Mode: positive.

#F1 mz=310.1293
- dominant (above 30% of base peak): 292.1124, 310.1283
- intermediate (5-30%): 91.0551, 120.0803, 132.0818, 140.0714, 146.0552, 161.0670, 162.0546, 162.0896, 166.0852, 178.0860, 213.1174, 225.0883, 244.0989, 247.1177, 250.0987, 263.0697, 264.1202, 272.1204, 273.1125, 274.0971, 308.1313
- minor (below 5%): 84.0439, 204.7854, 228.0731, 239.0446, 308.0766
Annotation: Best ion formula, uncertain: C15H20NO6+. Eluted at 0.6 min.

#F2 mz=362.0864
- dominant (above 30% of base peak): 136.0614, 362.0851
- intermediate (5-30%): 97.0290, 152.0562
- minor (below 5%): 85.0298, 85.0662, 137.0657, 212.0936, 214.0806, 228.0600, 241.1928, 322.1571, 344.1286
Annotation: Likely formula C11H16N5O7P ([M+H]+, ion C11H17N5O7P+). Confidence 0.95. Eluted at 0.6 min.
Ranked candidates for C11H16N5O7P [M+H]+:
- 16% COP(=O)(O)OCC1OC(n2cnc3c(N)ncnc32)C(O)C1O
- 84% none of these
Assigned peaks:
- 362.0851 = C11H17N5O7P+ precursor
- 97.0290 = C5H5O2+

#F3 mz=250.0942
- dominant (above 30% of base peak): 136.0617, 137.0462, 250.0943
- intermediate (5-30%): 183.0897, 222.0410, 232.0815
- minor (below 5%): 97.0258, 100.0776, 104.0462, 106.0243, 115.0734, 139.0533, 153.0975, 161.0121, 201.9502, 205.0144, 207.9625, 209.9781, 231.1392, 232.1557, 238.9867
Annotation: Likely formula C10H11N5O3 ([M+H]+, ion C10H12N5O3+). This scan alone may not settle the call. Confidence 0.75. Eluted at 0.6 min.
Assigned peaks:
- 250.0943 = C10H12N5O3+ precursor
- 137.0462 = C5H5N4O+
- 136.0617 = C5H6N5+

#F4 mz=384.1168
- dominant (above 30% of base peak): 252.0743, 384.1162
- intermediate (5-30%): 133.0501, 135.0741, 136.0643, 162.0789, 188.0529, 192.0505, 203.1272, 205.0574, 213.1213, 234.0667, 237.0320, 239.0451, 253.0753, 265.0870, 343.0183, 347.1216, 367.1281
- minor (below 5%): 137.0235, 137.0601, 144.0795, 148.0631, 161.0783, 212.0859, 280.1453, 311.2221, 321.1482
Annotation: Tentatively S-N6-succinyladenosine, O=C(O)CC(Nc1ncnc2c1ncn2C1OC(CO)C(O)C1O)C(=O)O (C14H17N5O8, [M+H]+). Class: Purine nucleosides. Confidence 0.60. Eluted at 0.7 min.
Ranked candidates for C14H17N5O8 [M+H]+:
- 60% S-N6-succinyladenosine, O=C(O)CC(Nc1ncnc2c1ncn2C1OC(CO)C(O)C1O)C(=O)O
- 40% none of these
Assigned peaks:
- 384.1162 = C14H18N5O8+ precursor
- 252.0743 = C9H10N5O4+
- 239.0451 = C13H7N2O3+
- 205.0574 = C5H9N4O5+
- 192.0505 = C6H10NO6+
- 162.0789 = C9H10N2O+•
- 137.0601 = C8H9O2+
- 137.0235 = C7H5O3+
- 133.0501 = C5H9O4+

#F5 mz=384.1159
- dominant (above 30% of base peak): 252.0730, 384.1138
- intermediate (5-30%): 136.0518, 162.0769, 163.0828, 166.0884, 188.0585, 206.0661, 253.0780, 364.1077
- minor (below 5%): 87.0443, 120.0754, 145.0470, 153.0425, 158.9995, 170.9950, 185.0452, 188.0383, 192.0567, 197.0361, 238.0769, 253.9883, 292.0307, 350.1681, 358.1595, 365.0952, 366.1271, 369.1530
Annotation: Likely S-N6-succinyladenosine, O=C(O)CC(Nc1ncnc2c1ncn2C1OC(CO)C(O)C1O)C(=O)O or a close isomer (C14H17N5O8, [M+H]+). Confidence 0.75. Eluted at 0.7 min.
Ranked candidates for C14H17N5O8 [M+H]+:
- 43% S-N6-succinyladenosine, O=C(O)CC(Nc1ncnc2c1ncn2C1OC(CO)C(O)C1O)C(=O)O
- 57% none of these
Assigned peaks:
- 384.1138 = C14H18N5O8+ precursor
- 252.0730 = C9H10N5O4+
- 206.0661 = C7H12NO6+
- 188.0585 = C10H8N2O2+•
- 163.0828 = C4H11N4O3+
- 87.0443 = C4H7O2+

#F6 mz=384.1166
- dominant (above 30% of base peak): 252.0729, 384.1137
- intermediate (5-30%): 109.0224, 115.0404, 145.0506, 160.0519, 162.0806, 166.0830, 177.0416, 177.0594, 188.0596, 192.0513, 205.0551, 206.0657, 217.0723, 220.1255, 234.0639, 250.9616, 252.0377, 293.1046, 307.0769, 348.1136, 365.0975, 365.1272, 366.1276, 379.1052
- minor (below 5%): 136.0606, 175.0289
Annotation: Tentatively S-N6-succinyladenosine, O=C(O)CC(Nc1ncnc2c1ncn2C1OC(CO)C(O)C1O)C(=O)O (C14H17N5O8, [M+H]+). Confidence 0.58. Eluted at 0.7 min.
Ranked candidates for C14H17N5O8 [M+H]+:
- 58% S-N6-succinyladenosine, O=C(O)CC(Nc1ncnc2c1ncn2C1OC(CO)C(O)C1O)C(=O)O
- 42% none of these
Assigned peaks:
- 384.1137 = C14H18N5O8+ precursor
- 252.0729 = C9H10N5O4+
- 252.0377 = C8H6N5O5+
- 206.0657 = C7H12NO6+
- 177.0416 = C7H5N4O2+
- 166.0830 = C4H12N3O4+
- 136.0606 = C4H10NO4+

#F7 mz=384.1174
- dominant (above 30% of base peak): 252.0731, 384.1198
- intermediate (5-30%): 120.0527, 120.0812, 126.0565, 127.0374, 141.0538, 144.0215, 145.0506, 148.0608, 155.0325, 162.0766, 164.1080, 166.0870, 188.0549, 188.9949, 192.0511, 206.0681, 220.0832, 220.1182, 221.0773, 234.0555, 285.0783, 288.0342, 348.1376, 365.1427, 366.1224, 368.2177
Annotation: Low-mass fragments fit 164.1080 C10H14NO+, 120.0812 C8H10N+. Ranked ion formulas (unconfirmed): C12H23N3O9P+ 0.13. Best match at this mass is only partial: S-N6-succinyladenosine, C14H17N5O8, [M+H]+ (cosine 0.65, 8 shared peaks). Eluted at 0.7 min.

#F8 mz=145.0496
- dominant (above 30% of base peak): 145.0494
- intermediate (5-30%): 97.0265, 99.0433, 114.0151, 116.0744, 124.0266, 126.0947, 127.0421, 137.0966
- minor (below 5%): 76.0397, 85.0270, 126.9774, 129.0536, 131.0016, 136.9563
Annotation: Ion formula C6H9O4+; adduct and structure open. Eluted at 0.8 min.

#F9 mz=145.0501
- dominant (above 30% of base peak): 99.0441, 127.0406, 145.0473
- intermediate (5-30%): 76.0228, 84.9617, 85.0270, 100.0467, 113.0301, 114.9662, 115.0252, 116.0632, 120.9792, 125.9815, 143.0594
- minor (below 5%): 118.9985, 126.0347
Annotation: Neutral losses: H2O to 127.0406, CH2O2 to 99.0441. No formula scored well. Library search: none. Eluted at 0.8 min.

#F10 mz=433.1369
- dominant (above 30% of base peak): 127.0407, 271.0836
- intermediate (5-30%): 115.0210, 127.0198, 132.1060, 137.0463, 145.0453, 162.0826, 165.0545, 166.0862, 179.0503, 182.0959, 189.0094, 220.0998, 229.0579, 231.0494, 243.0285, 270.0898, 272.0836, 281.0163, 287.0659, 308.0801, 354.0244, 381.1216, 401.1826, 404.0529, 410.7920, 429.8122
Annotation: Best ion formula, uncertain: C18H25O12+. This scan alone may not settle the call. Much of the strong signal is not assigned to this ion. Eluted at 0.8 min.

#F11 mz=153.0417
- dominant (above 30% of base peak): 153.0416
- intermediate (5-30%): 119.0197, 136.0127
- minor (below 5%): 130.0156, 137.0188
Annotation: Ion formula C5H5N4O2+; adduct and structure open. This scan alone may not settle the call. Eluted at 0.8 min.

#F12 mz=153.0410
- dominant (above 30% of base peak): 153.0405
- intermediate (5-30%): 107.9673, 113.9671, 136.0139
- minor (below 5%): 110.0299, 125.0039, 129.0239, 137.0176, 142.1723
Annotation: Tentatively Oxypurinol, O=c1nc2[nH][nH]cc-2c(=O)[nH]1 (C5H4N4O2, [M+H]+). Eluted at 0.8 min.

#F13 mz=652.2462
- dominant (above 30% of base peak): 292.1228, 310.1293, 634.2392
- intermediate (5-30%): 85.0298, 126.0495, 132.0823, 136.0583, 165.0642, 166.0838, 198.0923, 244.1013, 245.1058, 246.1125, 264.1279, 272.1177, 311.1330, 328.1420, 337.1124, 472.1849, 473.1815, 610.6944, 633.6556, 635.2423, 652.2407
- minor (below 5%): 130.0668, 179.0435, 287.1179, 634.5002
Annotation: Best ion formula, uncertain: C27H42NO17+. This scan alone may not settle the call. Eluted at 0.8 min.

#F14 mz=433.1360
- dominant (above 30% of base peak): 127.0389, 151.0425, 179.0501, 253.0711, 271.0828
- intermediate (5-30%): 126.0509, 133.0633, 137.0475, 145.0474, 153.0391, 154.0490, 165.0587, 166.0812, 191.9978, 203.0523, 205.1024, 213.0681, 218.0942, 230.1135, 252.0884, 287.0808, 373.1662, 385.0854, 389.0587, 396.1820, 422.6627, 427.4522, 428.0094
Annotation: Best ion formula, uncertain: C18H25O12+. This scan alone may not settle the call. Eluted at 0.8 min.

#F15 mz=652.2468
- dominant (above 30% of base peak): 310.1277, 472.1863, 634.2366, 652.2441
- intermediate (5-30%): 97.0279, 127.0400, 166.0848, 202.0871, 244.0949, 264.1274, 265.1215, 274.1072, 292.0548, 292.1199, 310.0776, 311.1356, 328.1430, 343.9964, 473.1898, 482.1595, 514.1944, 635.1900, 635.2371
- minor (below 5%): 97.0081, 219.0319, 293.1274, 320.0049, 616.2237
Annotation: Best ion formula, uncertain: C27H42NO17+. This scan alone may not settle the call. Confidence 0.81. Eluted at 0.9 min.
Assigned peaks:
- 652.2441 = C27H42NO17+ precursor
- 634.2366 = C27H40NO16+ (H2O lost)
- 616.2237 = C27H38NO15+ (2 H2O lost)
- 514.1944 = C23H32NO12+
- 343.9964 = C4H10NO17+
- 311.1356 = C12H23O9+
- 310.1277 = C15H20NO6+
- 310.0776 = C10H16NO10+
- 292.1199 = C15H18NO5+
- 274.1072 = C15H16NO4+
- 265.1215 = C18H17O2+
- 202.0871 = C12H12NO2+
- 127.0400 = C6H7O3+
- 97.0279 = C5H5O2+

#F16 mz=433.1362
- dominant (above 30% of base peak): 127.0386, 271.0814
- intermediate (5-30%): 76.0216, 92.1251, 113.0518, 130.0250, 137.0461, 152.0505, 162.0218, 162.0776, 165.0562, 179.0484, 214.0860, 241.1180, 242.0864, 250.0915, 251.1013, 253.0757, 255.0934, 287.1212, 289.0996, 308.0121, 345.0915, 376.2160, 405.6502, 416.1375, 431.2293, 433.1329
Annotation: Best ion formula, uncertain: C18H25O12+. This scan alone may not settle the call. Confidence 0.80. Eluted at 0.9 min.
Assigned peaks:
- 433.1329 = C18H25O12+ precursor
- 271.0814 = C12H15O7+
- 127.0386 = C6H7O3+

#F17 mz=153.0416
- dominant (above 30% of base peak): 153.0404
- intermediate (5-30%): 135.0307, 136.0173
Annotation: Tentatively Oxypurinol, O=c1nc2[nH][nH]cc-2c(=O)[nH]1 or a related isomer (C5H4N4O2, [M+H]+). This scan alone may not settle the call. Confidence 0.52. Eluted at 0.9 min.
Ranked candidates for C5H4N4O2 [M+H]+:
- 31% Oxypurinol, O=c1nc2[nH][nH]cc-2c(=O)[nH]1
- 69% none of these
Assigned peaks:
- 153.0404 = C5H5N4O2+ precursor
- 135.0307 = C5H3N4O+ (H2O lost)

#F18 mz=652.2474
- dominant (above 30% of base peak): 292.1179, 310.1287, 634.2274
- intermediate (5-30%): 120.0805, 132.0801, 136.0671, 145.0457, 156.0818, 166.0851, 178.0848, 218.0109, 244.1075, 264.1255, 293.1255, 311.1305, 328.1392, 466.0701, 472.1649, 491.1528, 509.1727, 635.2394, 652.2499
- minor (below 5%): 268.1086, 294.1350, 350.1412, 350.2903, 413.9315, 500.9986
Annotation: Best ion formula, uncertain: C27H42NO17+. This scan alone may not settle the call. Confidence 0.82. Eluted at 0.9 min.
Assigned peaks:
- 652.2499 = C27H42NO17+ precursor
- 509.1727 = C17H33O17+
- 472.1649 = C17H30NO14+
- 350.1412 = C21H20NO4+
- 328.1392 = C15H22NO7+
- 310.1287 = C15H20NO6+
- 294.1350 = C15H20NO5+
- 292.1179 = C15H18NO5+
- 156.0818 = C11H10N+
- 132.0801 = C9H10N+
- 120.0805 = C8H10N+

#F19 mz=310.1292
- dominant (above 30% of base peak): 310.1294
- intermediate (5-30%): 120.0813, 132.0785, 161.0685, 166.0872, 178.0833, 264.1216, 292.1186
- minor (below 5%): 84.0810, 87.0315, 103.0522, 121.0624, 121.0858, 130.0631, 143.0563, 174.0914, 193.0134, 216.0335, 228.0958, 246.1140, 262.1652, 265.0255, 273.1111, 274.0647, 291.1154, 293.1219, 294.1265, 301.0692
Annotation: Best ion formula, uncertain: C15H20NO6+. Confidence 0.87. Eluted at 0.9 min.
Assigned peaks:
- 310.1294 = C15H20NO6+ precursor
- 292.1186 = C15H18NO5+ (H2O lost)
- 246.1140 = C14H16NO3+ (CH2O2 + H2O lost)
- 193.0134 = C9H5O5+
- 174.0914 = C11H12NO+
- 166.0872 = C9H12NO2+
- 120.0813 = C8H10N+
- 84.0810 = C5H10N+

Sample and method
Organism or sample type: Mus musculus
Instrument: maXis
Study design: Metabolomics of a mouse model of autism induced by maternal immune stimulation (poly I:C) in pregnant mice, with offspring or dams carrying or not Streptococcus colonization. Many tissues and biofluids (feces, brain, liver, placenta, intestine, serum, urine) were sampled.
This injection: material: liver; treatment: poly I:C, Streptococcus
Title: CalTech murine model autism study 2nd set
